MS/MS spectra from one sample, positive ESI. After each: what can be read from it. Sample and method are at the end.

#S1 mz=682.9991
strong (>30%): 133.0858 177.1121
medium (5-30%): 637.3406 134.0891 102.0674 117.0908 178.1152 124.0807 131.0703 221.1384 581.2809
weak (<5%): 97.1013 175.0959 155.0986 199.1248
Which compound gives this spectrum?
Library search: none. No formula scored well. By mass alone: 133.0858 C6H13O3+, 131.0703 C6H11O3+, 117.0908 C6H13O2+. Commonly read as 133.0858 (polyethylene glycol unit), though other structures fit. RT 27.5 min.

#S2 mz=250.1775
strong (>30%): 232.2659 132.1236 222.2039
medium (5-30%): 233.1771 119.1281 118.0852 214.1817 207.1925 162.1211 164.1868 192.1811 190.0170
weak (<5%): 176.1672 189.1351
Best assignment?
Ion formula C13H25NNaO2+; adduct and structure open. Another ion of the same compound would help confirm this. RT 27.1 min.

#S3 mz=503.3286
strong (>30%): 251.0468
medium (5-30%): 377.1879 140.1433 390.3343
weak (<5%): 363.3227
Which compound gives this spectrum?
Tentative composition C30H48O4P+. RT 26.2 min.
Candidates for C30H47O4P [M+H]+, with the chance of each: bis(4-nonylphenyl) hydrogen phosphate, CCCCCCCCCc1ccc(OP(=O)(O)Oc2ccc(CCCCCCCCC)cc2)cc1, p=0.43 | bis[4-(6-methyloctan-3-yl)phenyl] hydrogen phosphate, CCC(C)CCC(CC)c1ccc(OP(=O)(O)Oc2ccc(C(CC)CCC(C)CC)cc2)cc1, p=0.09 | dinonyl (2-phenylphenyl) phosphate, CCCCCCCCCOP(=O)(OCCCCCCCCC)Oc1ccccc1-c1ccccc1, p=0.06 | 2-heptylundecyl diphenyl phosphate, CCCCCCCCCC(CCCCCCC)COP(=O)(Oc1ccccc1)Oc1ccccc1, p=0.05 | something else, p=0.37
Annotated peaks: 251.0468: C12H12O4P+ | 377.1879: C21H30O4P+

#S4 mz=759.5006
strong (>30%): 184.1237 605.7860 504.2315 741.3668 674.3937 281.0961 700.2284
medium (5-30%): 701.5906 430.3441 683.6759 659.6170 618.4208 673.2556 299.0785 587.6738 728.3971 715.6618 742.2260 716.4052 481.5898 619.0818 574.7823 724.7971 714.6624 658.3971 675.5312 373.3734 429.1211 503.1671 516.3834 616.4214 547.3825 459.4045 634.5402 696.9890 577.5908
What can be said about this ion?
Tentative composition C39H71N2O12+. Another ion of the same compound would help confirm this. RT 26.5 min.

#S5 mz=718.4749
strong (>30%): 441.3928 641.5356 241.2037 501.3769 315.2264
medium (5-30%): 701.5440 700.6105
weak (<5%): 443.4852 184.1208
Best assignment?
Tentative composition C37H68NO12+. This scan alone may not settle the call. RT 25.8 min.
Annotated peaks: 441.3928: C27H53O4+ | 501.3769: C28H53O7+

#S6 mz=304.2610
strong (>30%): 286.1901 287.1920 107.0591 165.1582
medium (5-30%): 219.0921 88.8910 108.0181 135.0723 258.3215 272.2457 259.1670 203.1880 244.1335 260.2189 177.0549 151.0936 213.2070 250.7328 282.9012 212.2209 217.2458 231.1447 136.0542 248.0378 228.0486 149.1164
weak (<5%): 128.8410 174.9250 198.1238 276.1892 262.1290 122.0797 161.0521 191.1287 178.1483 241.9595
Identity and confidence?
Tentative composition C18H35NNaO+. Another ion of the same compound would help confirm this. Some main peaks are unassigned, so the spectrum may be mixed. RT 26.0 min.

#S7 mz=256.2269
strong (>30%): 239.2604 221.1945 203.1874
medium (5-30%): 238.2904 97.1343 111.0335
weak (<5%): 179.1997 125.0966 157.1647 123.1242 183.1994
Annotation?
Tentative composition C15H30NO2+. Some main peaks are unassigned, so the spectrum may be mixed. RT 26.9 min.

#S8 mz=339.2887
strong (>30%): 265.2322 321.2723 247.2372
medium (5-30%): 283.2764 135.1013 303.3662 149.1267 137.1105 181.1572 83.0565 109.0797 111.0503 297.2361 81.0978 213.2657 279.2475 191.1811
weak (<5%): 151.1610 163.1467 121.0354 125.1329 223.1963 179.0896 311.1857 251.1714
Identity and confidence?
Ion formula C21H39O3+; adduct and structure open. This scan alone may not settle the call. Some main peaks are unassigned, so the spectrum may be mixed. RT 26.4 min.

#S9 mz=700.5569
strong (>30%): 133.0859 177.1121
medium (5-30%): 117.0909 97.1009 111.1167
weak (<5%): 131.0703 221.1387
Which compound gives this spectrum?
Tentatively CCCCCCCCCCCCCCCCOCCOCCOCCOCCOCCOCCOCCOCCOCCOCCO or a related isomer (C36H74O11, [M+NH4]+). Likely class: Organooxygen compounds. RT 26.9 min.
Candidates for C36H74O11 [M+NH4]+, with the chance of each: CCCCCCCCCCCCCCCCOCCOCCOCCOCCOCCOCCOCCOCCOCCOCCO, p=0.31 | something else, p=0.69
Annotated peaks: 97.1009: C7H13+ | 111.1167: C8H15+ | 117.0909: C6H13O2+ | 133.0859: C6H13O3+ | 177.1121: C8H17O4+

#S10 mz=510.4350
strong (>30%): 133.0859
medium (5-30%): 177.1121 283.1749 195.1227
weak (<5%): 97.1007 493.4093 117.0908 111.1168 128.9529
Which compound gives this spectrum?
Tentatively CCCCCCCCCCCCCCCOCCOCCOCCOCCOCCOCCO or a related isomer (C27H56O7, [M+NH4]+). Likely class: Organooxygen compounds. RT 26.3 min.
Candidates for C27H56O7 [M+NH4]+, with the chance of each: CCCCCCCCCCCCCCCOCCOCCOCCOCCOCCOCCO, p=0.26 | something else, p=0.74
Annotated peaks: 97.1007: C7H13+ | 195.1227: C8H19O5+ | 283.1749: C12H27O7+ | 493.4093: C27H57O7+ (NH3 lost)

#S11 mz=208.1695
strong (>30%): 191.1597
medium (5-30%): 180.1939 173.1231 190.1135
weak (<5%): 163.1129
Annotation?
Ion formula C13H22NO+; adduct and structure open. This scan alone may not settle the call. Some main peaks are unassigned, so the spectrum may be mixed. RT 27.1 min.

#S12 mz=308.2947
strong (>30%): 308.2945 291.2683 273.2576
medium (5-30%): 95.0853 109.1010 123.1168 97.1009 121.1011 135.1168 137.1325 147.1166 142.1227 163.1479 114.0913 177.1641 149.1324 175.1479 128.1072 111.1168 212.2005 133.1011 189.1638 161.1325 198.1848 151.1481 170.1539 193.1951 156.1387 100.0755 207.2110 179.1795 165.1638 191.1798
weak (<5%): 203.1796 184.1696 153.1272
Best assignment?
Probably FA 20:2 amide, C20H37NO, as [M+H]+. RT 26.5 min.
Annotated peaks: 95.0853: C7H11+ | 97.1009: C7H13+ | 100.0755: C5H10NO+ | 109.1010: C8H13+ | 111.1168: C8H15+ | 114.0913: C6H12NO+ | 121.1011: C9H13+ | 123.1168: C9H15+ | 128.1072: C7H14NO+ | 133.1011: C10H13+ | 135.1168: C10H15+ | 137.1325: C10H17+ | 142.1227: C8H16NO+ | 147.1166: C11H15+ | 149.1324: C11H17+ | 151.1481: C11H19+ | 153.1272: C10H17O+ | 156.1387: C9H18NO+ | 161.1325: C12H17+ | 163.1479: C12H19+ | 165.1638: C12H21+ | 170.1539: C10H20NO+ | 177.1641: C13H21+ | 179.1795: C13H23+ | 184.1696: C11H22NO+ | 191.1798: C14H23+ | 193.1951: C14H25+ | 198.1848: C12H24NO+ | 207.2110: C15H27+ | 212.2005: C13H26NO+ (C7H12 lost) | 273.2576: C20H33+ (H2O + NH3 lost) | 291.2683: C20H35O+ (NH3 lost) | 308.2945: C20H38NO+ precursor

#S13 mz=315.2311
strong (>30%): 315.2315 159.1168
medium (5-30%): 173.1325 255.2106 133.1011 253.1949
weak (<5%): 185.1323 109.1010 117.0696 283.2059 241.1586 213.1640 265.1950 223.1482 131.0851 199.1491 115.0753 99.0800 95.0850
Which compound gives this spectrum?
Tentatively Methyl dehydroabietate, COC(=O)C1(C)CCCC2(C)c3ccc(C(C)C)cc3CCC12 or a related isomer (C21H30O2, [M+H]+). Likely class: Prenol lipids. RT 26.3 min.
Candidates for C21H30O2 [M+H]+, with the chance of each: Methyl dehydroabietate, COC(=O)C1(C)CCCC2(C)c3ccc(C(C)C)cc3CCC12, p=0.31 | Cc1c(C(C)C)ccc2c1CCC1C(C)(C(=O)O)CCCC21C, p=0.06 | something else, p=0.63
Annotated peaks: 109.1010: C8H13+ | 117.0696: C9H9+ | 131.0851: C10H11+ | 133.1011: C10H13+ | 159.1168: C12H15+ | 173.1325: C13H17+ | 185.1323: C14H17+ | 213.1640: C16H21+ | 241.1586: C17H21O+ (C4H10O lost) | 253.1949: C19H25+ (C2H6O2 lost) | 255.2106: C19H27+ (C2H4O2 lost) | 265.1950: C20H25+ (CH6O2 lost) | 283.2059: C20H27O+ (CH4O lost) | 315.2315: C21H31O2+ precursor

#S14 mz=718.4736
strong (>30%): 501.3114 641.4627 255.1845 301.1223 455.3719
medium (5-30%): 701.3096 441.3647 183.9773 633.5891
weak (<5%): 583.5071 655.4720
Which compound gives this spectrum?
Tentative composition C37H68NO12+. This scan alone may not settle the call. RT 26.8 min.

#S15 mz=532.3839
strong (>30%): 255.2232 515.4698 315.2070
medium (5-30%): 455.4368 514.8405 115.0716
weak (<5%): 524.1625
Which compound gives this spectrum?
Ion formula C28H54NO8+; adduct and structure open. This scan alone may not settle the call. Some main peaks are unassigned, so the spectrum may be mixed. RT 26.2 min.

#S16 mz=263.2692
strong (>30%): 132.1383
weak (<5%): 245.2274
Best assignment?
Tentative composition C14H35N2O2+. RT 26.1 min.
Annotated peaks: 132.1383: C7H18NO+

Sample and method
Organism or sample type: Homo sapiens
MS platform: LTQ Orbitrap Velos
Material: primary lung fibroblasts
Treatment: mock infection (no virus)
Method: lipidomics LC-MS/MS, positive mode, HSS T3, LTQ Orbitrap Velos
Time: 48 h
Title: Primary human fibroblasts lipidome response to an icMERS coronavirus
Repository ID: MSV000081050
